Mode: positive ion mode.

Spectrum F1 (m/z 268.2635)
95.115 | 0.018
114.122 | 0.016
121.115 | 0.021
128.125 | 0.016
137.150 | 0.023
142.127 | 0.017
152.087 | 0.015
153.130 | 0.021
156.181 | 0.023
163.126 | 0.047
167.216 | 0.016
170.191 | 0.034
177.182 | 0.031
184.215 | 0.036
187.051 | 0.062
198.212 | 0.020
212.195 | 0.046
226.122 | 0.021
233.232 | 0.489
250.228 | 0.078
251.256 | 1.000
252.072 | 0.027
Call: Tentative composition C17H34NO+. This scan alone may not settle the call. Much of the strong signal is not assigned to this ion. Observed at 2019 s.

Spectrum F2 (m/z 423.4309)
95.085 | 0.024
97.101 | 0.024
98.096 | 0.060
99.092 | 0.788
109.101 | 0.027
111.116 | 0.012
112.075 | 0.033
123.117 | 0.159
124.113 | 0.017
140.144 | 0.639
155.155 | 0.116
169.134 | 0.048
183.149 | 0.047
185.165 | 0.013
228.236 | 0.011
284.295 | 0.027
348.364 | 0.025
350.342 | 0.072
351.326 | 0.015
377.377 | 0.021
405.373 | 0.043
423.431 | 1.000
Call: [M+H]+ of C27H54N2O; a weak lead is N-(2,2,6,6-tetramethylpiperidin-4-yl)octadecanamide, CCCCCCCCCCCCCCCCCC(=O)NC1CC(C)(C)NC(C)(C)C1 or something close to it. Observed at 2007 s.
Ranked candidates for C27H54N2O [M+H]+: N-(2,2,6,6-tetramethylpiperidin-4-yl)octadecanamide, CCCCCCCCCCCCCCCCCC(=O)NC1CC(C)(C)NC(C)(C)C1 (0.65); something else (0.35)
Peaks: 98.096 C6H12N+; 99.092 C5H11N2+; 112.075 C6H10NO+; 123.117 C9H15+; 140.144 C9H18N+; 155.155 C9H19N2+; 169.134 C9H17N2O+; 183.149 C10H19N2O+; 350.342 C23H44NO+; 423.431 precursor

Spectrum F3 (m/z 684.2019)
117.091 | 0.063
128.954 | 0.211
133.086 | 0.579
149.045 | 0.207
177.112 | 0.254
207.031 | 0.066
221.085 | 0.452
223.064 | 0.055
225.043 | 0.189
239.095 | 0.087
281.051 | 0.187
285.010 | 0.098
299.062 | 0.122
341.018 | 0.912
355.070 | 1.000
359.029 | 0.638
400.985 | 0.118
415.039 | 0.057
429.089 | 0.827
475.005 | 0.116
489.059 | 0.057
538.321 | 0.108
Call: By mass alone: 133.086 C6H13O3+, 117.091 C6H13O2+. Observed at 1971 s.

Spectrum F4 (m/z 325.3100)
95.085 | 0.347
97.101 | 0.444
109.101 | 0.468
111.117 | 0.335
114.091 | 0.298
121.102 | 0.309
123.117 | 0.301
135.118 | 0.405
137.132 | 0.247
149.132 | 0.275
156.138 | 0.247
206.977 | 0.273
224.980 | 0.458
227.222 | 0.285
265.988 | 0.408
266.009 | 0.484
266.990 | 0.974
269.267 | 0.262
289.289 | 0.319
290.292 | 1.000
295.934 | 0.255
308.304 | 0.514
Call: C21H41O2+; most likely C21H40O2 as [M+H]+. No structure assigned. Observed at 1942 s.

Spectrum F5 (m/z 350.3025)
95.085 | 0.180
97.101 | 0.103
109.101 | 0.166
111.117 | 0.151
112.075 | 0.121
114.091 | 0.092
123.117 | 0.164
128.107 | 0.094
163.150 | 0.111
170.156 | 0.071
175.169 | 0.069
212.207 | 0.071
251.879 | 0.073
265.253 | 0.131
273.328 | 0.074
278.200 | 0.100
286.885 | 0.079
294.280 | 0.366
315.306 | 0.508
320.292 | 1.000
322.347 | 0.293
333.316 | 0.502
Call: Tentative composition C20H41NNaO2+. Another ion of the same compound would help confirm this. Observed at 1973 s.
Peaks: 95.085 C7H11+; 97.101 C7H13+; 109.101 C8H13+; 111.117 C8H15+; 112.075 C6H10NO+; 114.091 C6H12NO+; 123.117 C9H15+; 128.107 C7H14NO+; 175.169 C10H23O2+; 265.253 C18H33O+; 294.280 C19H36NO+; 320.292 C19H39NNaO+

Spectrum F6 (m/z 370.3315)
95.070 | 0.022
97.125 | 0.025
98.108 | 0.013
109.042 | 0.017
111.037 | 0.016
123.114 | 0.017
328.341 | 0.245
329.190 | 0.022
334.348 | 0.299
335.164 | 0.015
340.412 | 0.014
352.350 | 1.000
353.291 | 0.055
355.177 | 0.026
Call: Tentative composition C22H44NO3+. This scan alone may not settle the call. Much of the strong signal is not assigned to this ion. Observed at 2006 s.

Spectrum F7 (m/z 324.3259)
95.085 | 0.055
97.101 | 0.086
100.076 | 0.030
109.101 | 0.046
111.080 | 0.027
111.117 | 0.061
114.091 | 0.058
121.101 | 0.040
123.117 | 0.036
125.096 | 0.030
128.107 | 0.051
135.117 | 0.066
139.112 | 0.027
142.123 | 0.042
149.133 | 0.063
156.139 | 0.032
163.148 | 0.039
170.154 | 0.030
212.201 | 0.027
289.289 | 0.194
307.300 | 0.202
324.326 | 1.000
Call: C21H42NO+; most likely C21H41NO as [M+H]+. No structure assigned. Class: Fatty Acyls. Observed at 2064 s.
Peaks: 95.085 C7H11+; 97.101 C7H13+; 100.076 C5H10NO+; 109.101 C8H13+; 111.080 C7H11O+; 111.117 C8H15+; 114.091 C6H12NO+; 121.101 C9H13+; 123.117 C9H15+; 125.096 C8H13O+; 128.107 C7H14NO+; 135.117 C10H15+; 139.112 C9H15O+; 142.123 C8H16NO+; 149.133 C11H17+; 156.139 C9H18NO+; 163.148 C12H19+; 170.154 C10H20NO+; 212.201 C13H26NO+; 289.289 C21H37+; 307.300 C21H39O+; 324.326 precursor

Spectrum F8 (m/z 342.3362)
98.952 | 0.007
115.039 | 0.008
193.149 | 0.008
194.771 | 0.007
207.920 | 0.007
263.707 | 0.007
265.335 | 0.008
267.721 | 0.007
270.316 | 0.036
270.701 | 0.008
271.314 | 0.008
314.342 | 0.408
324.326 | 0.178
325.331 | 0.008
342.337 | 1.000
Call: C21H44NO2+; most likely C21H43NO2 as [M+H]+. No structure assigned. Observed at 1932 s.
Peaks: 270.316 C18H40N+; 314.342 C20H44NO+; 324.326 C21H42NO+; 342.337 precursor

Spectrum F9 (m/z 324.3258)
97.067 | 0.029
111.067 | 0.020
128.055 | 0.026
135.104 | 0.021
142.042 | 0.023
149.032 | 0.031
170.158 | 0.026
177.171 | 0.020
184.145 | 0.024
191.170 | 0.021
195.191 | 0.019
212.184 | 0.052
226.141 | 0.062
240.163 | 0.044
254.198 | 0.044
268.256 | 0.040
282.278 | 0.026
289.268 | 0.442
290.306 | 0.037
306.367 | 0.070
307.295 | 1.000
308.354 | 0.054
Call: Tentative composition C21H42NO+. This scan alone may not settle the call. Observed at 2009 s.

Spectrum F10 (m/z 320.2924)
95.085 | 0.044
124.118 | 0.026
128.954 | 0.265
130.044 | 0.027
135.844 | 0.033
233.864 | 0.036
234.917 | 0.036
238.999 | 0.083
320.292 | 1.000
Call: Tentative composition C19H39NNaO+. Another ion of the same compound would help confirm this. Observed at 1988 s.

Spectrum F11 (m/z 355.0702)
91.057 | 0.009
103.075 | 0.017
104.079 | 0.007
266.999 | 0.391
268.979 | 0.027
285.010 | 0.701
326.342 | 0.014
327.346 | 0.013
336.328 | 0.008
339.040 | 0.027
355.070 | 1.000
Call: Likely siloxane background ion. Observed at 2029 s.

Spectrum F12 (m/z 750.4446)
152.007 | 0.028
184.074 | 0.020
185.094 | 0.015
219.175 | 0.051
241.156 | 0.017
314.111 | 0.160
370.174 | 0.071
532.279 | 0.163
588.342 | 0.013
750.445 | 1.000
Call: C44H61N3NaO6+; most likely C44H61N3O6 as [M+Na]+. No structure assigned. Observed at 1910 s.
Ranked candidates for C44H61N3O6 [M+Na]+: CC(C)(C)c1cc(Cn2c(=O)n(Cc3cc(C(C)(C)C)c(O)c(C(C)(C)C)c3)c(=O)n(Cc3cc(C(C)(C)C)c(O)c(C(C)(C)C)c3)c2=O)ccc1O (0.24); CCCCc1cc(O)ccc1Cn1c(=O)n(Cc2cc(CCCC)c(O)c(CCCC)c2)c(=O)n(Cc2cc(CCCC)c(O)c(CCCC)c2)c1=O (0.03); something else (0.73)
Peaks: 152.007 C3H3N3NaO3+; 184.074 C10H11NNaO+; 185.094 C11H14NaO+; 219.175 C15H23O+; 314.111 C14H17N3NaO4+; 370.174 C18H25N3NaO4+; 750.445 precursor

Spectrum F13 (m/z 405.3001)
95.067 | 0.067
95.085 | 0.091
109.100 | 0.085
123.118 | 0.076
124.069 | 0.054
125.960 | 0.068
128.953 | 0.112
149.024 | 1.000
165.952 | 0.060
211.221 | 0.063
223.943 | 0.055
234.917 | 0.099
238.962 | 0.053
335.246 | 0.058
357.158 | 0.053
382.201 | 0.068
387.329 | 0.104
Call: Tentative composition C25H41O4+. This scan alone may not settle the call. Observed at 2045 s.
Peaks: 95.085 C7H11+; 109.100 C8H13+; 149.024 C8H5O3+

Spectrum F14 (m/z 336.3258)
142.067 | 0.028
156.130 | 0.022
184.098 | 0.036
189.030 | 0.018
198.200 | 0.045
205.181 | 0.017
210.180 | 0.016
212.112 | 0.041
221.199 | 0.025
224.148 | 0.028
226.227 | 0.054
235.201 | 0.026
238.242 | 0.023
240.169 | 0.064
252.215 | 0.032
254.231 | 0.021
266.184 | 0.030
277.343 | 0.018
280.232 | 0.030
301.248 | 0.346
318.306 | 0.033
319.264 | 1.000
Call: Ion formula C22H42NO+; adduct and structure open. This scan alone may not settle the call. Much of the strong signal is not assigned to this ion. Observed at 1895 s.

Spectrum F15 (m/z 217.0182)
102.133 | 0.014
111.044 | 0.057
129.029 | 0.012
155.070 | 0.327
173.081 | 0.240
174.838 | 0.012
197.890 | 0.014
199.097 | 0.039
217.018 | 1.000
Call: By mass alone: 111.044 C6H7O2+. Observed at 1969 s.

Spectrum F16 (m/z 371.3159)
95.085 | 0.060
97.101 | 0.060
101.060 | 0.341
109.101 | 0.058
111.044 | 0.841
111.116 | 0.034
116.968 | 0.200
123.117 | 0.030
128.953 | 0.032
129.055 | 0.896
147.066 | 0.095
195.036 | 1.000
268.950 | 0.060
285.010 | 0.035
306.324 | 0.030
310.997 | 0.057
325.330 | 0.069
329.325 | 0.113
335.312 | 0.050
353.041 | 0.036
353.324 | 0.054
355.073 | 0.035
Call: Ion formula C22H43O4+; adduct and structure open. Class: Fatty Acyls. Observed at 1985 s.
Peaks: 95.085 C7H11+; 97.101 C7H13+; 101.060 C5H9O2+; 109.101 C8H13+; 111.044 C6H7O2+; 129.055 C6H9O3+; 147.066 C6H11O4+

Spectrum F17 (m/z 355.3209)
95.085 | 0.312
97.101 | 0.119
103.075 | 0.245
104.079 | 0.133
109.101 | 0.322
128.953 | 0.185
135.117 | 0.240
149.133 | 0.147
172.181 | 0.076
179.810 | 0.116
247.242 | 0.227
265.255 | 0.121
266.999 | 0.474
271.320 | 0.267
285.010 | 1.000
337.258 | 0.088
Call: Tentative composition C22H43O3+. This scan alone may not settle the call. Observed at 1972 s.

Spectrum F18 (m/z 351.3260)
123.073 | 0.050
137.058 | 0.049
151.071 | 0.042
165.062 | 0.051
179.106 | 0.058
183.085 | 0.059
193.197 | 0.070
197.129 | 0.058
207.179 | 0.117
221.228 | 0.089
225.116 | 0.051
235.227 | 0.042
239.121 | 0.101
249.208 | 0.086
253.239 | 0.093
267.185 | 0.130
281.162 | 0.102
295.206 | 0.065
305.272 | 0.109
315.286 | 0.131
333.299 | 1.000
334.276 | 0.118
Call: Ion formula C23H43O2+; adduct and structure open. This scan alone may not settle the call. Much of the strong signal is not assigned to this ion. Observed at 2032 s.

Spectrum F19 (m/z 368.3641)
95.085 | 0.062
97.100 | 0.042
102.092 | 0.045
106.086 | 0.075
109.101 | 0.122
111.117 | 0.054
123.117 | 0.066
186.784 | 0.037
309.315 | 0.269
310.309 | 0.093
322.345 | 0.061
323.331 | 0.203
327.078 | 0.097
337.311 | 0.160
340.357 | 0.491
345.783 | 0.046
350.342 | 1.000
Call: By mass alone: 123.117 C9H15+, 111.117 C8H15+, 109.101 C8H13+, 106.086 C4H12NO2+, 95.085 C7H11+. Observed at 1897 s.

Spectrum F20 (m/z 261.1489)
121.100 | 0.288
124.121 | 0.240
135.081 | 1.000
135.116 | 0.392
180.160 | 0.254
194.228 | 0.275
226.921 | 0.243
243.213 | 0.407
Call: Tentative composition C16H21O3+. This scan alone may not settle the call. Observed at 1940 s.

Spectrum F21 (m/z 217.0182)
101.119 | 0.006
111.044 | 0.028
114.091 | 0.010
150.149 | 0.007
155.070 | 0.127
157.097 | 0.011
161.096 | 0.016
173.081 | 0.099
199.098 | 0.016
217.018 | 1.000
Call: By mass alone: 111.044 C6H7O2+. Observed at 1880 s.

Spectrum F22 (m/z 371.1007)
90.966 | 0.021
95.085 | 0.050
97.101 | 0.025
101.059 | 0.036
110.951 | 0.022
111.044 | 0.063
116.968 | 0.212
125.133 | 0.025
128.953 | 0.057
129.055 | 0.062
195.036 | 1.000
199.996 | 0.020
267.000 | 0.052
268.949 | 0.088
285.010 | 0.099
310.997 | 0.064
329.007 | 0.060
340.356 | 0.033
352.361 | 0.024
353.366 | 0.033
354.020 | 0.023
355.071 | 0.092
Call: By mass alone: 129.055 C6H9O3+, 95.085 C7H11+. Observed at 2068 s.

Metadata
Species: Homo sapiens
Instrument: LTQ Orbitrap Velos
Study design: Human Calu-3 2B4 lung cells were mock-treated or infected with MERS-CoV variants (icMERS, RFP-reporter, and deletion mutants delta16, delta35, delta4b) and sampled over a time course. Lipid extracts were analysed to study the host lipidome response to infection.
Treatment: icMERS-CoV infection
Method: lipidomics, positive mode
Material: Calu-3 2B4 cells
Time: 12 hours
Data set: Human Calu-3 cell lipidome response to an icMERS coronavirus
